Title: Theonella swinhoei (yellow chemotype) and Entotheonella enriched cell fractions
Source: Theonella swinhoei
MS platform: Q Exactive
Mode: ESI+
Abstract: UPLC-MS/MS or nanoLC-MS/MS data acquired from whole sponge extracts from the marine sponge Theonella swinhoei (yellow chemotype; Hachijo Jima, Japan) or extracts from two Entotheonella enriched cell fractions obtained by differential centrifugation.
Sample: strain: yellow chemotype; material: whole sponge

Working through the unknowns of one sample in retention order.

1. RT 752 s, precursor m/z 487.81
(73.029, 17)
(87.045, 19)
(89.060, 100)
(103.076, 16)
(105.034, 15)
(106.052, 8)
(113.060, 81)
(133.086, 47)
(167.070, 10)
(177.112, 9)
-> By mass alone: 113.060 C6H9O2+, 103.076 C5H11O2+, 89.060 C4H9O2+, 87.045 C4H7O2+, 73.029 C3H5O2+. Commonly read as 89.060 (polyethylene glycol unit), though other structures fit. Formula: undetermined. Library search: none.

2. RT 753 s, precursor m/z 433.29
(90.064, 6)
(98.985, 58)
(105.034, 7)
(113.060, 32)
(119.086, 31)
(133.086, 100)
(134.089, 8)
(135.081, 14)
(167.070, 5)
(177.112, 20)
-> By mass alone: 119.086 C9H11+, 113.060 C6H9O2+. Formula: undetermined. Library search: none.

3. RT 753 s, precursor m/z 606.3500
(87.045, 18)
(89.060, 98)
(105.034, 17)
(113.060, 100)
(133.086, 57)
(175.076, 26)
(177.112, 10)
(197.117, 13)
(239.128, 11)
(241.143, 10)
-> By mass alone: 113.060 C6H9O2+, 89.060 C4H9O2+, 87.045 C4H7O2+. Commonly read as 89.060 (polyethylene glycol unit), though other structures fit. Formula: undetermined. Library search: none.
